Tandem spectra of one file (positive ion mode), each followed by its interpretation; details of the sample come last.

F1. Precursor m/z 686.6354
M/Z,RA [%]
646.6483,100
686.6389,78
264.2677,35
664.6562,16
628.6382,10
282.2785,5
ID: Likely the lipid Cer 43:1;O2 (C43H85NO3, [M+Na]+). Another ion of the same compound would help confirm this. RT = 544 s.
Peak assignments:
  m/z 686.6389 precursor
  m/z 282.2785 C18H36NO+

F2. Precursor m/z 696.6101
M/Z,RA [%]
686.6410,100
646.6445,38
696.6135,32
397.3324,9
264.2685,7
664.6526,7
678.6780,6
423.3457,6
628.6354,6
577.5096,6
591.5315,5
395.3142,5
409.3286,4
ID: The ion is C42H82NO6+. This scan alone may not settle the call. Much of the strong signal is not assigned to this ion. RT = 544 s

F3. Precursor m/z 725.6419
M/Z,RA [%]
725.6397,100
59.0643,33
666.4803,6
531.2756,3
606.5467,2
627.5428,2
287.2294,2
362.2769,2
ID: Best ion formula, uncertain: C43H85N2O6+. Another ion of the same compound would help confirm this. RT = 548 s

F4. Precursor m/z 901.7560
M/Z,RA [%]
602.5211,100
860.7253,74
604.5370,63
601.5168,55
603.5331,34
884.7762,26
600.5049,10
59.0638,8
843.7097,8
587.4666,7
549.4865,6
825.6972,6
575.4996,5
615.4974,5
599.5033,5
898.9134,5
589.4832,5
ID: Best ion formula, uncertain: C55H101N2O7+. Another ion of the same compound would help confirm this. RT = 549 s.
Peak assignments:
  m/z 860.7253 C52H96N2O7+•
  m/z 843.7097 C53H95O7+ loss of C2H6N2
  m/z 825.6972 C53H93O6+ loss of C2H8N2O
  m/z 589.4832 C37H65O5+
  m/z 575.4996 C32H67N2O6+

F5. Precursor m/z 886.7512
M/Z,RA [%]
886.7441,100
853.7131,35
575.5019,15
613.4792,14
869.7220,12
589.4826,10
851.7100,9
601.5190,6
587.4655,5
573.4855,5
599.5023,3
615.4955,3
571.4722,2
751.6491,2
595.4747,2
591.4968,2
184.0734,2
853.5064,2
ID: Best ion formula, uncertain: C55H100NO7+. RT = 555 s.
Peak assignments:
  m/z 886.7441 precursor
  m/z 869.7220 C55H97O7+ loss of NH3
  m/z 853.7131 C54H95NO6+•
  m/z 851.7100 C55H95O6+ loss of H2O + NH3
  m/z 615.4955 C39H67O5+
  m/z 613.4792 C39H65O5+
  m/z 601.5190 C39H69O4+
  m/z 599.5023 C39H67O4+
  m/z 591.4968 C37H67O5+
  m/z 589.4826 C37H65O5+
  m/z 587.4655 C37H63O5+
  m/z 575.5019 C37H67O4+
  m/z 573.4855 C37H65O4+
  m/z 571.4722 C37H63O4+

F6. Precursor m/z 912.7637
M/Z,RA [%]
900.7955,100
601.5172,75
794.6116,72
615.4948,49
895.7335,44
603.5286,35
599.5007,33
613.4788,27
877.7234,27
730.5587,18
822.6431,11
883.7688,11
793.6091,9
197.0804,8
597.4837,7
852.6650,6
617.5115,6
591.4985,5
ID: The ion is C57H102NO7+. This scan alone may not settle the call. RT = 557 s.
Peak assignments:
  m/z 895.7335 C57H99O7+ loss of NH3
  m/z 883.7688 C56H101NO6+•
  m/z 877.7234 C57H97O6+ loss of H2O + NH3
  m/z 730.5587 C44H76NO7+ loss of C13H26
  m/z 617.5115 C39H69O5+
  m/z 615.4948 C39H67O5+
  m/z 601.5172 C39H69O4+
  m/z 599.5007 C39H67O4+
  m/z 591.4985 C37H67O5+
  m/z 197.0804 C10H13O4+

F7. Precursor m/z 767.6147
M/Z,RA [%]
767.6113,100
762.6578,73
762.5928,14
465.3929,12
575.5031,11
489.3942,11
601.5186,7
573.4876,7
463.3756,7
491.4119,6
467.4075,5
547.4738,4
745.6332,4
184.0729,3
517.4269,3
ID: Best ion formula, uncertain: C47H84NaO6+. RT = 558 s

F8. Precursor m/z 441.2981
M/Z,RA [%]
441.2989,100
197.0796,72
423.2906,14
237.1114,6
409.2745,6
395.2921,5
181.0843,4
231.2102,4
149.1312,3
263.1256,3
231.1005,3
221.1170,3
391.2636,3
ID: Best ion formula, uncertain: C28H41O4+. RT = 565 s

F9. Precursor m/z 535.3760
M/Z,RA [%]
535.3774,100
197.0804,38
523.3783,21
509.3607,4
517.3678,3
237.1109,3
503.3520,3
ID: Tentative formulas, best first: C35H51O4+ (score 0.82, explains 100%). Assuming C35H51O4+: peaks explained: 517.3678 C35H49O3+, 509.3607 C33H49O4+, 503.3520 C34H47O3+, 237.1109 C13H17O4+, 197.0804 C10H13O4+. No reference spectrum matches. RT = 566 s

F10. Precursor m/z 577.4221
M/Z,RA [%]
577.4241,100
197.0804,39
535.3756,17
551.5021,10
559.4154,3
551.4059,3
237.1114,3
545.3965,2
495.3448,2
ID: Mass differences fit C3H6 to 535.3756. Tentative formulas, best first: C36H58NaO4+ (score 0.11, explains 85%). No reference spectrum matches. RT = 566 s

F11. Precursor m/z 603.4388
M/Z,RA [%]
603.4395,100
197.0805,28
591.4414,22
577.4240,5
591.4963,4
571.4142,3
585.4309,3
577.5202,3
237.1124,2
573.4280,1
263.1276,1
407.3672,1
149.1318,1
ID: Mass differences fit CH4O to 571.4142. Tentative formulas, best first: C40H59O4+ (score 0.69, explains 80%). The first would be C40H58O4 as [M+H]+. Assuming C40H59O4+: fragments: 585.4309 C40H57O3+, 577.4240 C38H57O4+, 573.4280 C39H57O3+, 571.4142 C39H55O3+, 407.3672 C30H47+, 263.1276 C15H19O4+, 237.1124 C13H17O4+, 197.0805 C10H13O4+, 149.1318 C11H17+. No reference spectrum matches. RT = 567 s

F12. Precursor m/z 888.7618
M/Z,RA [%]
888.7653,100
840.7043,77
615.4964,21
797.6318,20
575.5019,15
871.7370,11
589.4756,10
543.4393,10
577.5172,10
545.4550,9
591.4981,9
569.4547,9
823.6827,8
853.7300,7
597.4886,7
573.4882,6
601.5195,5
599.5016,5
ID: Best ion formula, uncertain: C55H102NO7+. RT = 570 s.
Peak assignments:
  m/z 888.7653 precursor
  m/z 871.7370 C55H99O7+ loss of NH3
  m/z 853.7300 C55H97O6+ loss of H2O + NH3
  m/z 840.7043 C53H94NO6+ loss of C2H8O
  m/z 615.4964 C39H67O5+
  m/z 601.5195 C39H69O4+
  m/z 599.5016 C39H67O4+
  m/z 591.4981 C37H67O5+
  m/z 577.5172 C37H69O4+
  m/z 575.5019 C37H67O4+
  m/z 573.4882 C37H65O4+
  m/z 545.4550 C35H61O4+
  m/z 543.4393 C35H59O4+

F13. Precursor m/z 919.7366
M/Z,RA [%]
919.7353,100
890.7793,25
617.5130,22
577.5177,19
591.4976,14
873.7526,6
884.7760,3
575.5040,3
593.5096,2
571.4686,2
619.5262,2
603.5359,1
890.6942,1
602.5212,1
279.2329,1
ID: Best ion formula, uncertain: C57H100NaO7+. Another ion of the same compound would help confirm this. RT = 570 s.
Peak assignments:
  m/z 919.7353 precursor
  m/z 593.5096 C35H70NaO5+
  m/z 571.4686 C35H64NaO4+
  m/z 279.2329 C18H31O2+

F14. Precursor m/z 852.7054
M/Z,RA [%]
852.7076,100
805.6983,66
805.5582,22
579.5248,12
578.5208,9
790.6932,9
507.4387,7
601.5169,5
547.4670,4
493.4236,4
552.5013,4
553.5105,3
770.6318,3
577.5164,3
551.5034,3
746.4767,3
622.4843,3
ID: Best ion formula, uncertain: C54H94NO6+. RT = 574 s.
Peak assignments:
  m/z 852.7076 precursor
  m/z 805.6983 C53H91NO4+•
  m/z 770.6318 C48H84NO6+ loss of C6H10
  m/z 622.4843 C40H64NO4+
  m/z 601.5169 C39H69O4+
  m/z 577.5164 C37H69O4+
  m/z 552.5013 C34H66NO4+
  m/z 551.5034 C35H67O4+
  m/z 507.4387 C32H59O4+
  m/z 493.4236 C31H57O4+

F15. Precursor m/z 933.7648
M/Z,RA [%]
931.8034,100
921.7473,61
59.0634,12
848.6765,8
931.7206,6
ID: The ion is C59H101N2O6+. Another ion of the same compound would help confirm this. RT = 582 s

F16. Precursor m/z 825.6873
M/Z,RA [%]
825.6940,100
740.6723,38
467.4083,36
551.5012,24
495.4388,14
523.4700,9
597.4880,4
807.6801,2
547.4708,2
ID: Best ion formula, uncertain: C51H94NaO6+. RT = 583 s.
Peak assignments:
  m/z 825.6940 precursor
  m/z 807.6801 C51H92NaO5+ loss of H2O
  m/z 740.6723 C49H88O4+•
  m/z 597.4880 C37H66NaO4+

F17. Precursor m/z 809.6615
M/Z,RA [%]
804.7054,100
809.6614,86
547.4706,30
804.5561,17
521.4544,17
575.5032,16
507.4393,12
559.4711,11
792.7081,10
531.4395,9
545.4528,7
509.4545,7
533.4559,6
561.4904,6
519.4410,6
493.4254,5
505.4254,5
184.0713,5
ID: Best ion formula, uncertain: C50H90NaO6+. Another ion of the same compound would help confirm this. RT = 586 s

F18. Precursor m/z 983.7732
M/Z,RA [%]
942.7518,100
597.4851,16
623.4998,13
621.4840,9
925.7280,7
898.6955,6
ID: Best ion formula, uncertain: C63H103N2O6+. Another ion of the same compound would help confirm this. RT = 587 s.
Peak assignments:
  m/z 942.7518 C61H100NO6+ loss of C2H3N
  m/z 925.7280 C61H97O6+ loss of C2H6N2
  m/z 898.6955 C58H92NO6+ loss of C5H11N
  m/z 621.4840 C36H65N2O6+

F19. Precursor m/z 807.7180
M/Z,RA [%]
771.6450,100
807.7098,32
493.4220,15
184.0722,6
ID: Best ion formula, uncertain: C49H95N2O6+. Another ion of the same compound would help confirm this. Much of the strong signal is not assigned to this ion. RT = 588 s

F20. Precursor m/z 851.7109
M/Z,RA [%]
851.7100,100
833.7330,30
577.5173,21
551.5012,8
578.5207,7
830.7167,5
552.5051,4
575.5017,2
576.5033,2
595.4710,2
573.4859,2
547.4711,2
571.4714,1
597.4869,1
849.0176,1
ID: Best ion formula, uncertain: C55H95O6+. RT = 589 s

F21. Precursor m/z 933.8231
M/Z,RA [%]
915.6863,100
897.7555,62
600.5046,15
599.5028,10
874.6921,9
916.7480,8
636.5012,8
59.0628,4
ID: Best ion formula, uncertain: C62H109O5+. RT = 592 s

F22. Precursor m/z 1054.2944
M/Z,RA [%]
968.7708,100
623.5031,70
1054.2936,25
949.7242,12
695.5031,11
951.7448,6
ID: Reads as siloxane background ion. This scan alone may not settle the call. RT = 595 s

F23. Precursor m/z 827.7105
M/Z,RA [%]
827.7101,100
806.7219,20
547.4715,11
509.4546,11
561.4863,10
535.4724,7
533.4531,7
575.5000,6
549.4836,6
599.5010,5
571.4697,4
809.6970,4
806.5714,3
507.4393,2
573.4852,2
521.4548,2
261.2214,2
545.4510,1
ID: Best ion formula, uncertain: C53H95O6+. RT = 596 s.
Peak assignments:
  m/z 827.7101 precursor
  m/z 809.6970 C53H93O5+ loss of H2O
  m/z 599.5010 C39H67O4+
  m/z 575.5000 C37H67O4+
  m/z 573.4852 C37H65O4+
  m/z 571.4697 C37H63O4+
  m/z 561.4863 C36H65O4+
  m/z 547.4715 C35H63O4+
  m/z 535.4724 C34H63O4+
  m/z 521.4548 C33H61O4+
  m/z 509.4546 C32H61O4+
  m/z 507.4393 C32H59O4+
  m/z 261.2214 C18H29O+

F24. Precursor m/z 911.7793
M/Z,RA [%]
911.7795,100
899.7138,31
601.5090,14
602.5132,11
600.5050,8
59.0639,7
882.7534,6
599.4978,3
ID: Best ion formula, uncertain: C57H103N2O6+. Another ion of the same compound would help confirm this. RT = 599 s.
Peak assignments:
  m/z 911.7795 precursor
  m/z 882.7534 C56H100NO6+ loss of CH3N
  m/z 602.5132 C38H68NO4+
  m/z 601.5090 C38H67NO4+•
  m/z 599.4978 C34H67N2O6+

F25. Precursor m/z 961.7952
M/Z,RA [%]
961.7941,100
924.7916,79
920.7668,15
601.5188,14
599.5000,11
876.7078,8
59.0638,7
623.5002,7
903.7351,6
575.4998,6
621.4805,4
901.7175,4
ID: The ion is C61H105N2O6+. Another ion of the same compound would help confirm this. RT = 600 s

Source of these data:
Organism: Rattus norvegicus
Preparation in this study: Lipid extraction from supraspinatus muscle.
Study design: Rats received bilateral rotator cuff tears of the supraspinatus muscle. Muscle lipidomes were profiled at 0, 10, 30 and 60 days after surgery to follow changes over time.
Sample: setting: left shoulder; health: rotator cuff tear; material: supraspinatus muscle; time: 60 days after surgery
Project: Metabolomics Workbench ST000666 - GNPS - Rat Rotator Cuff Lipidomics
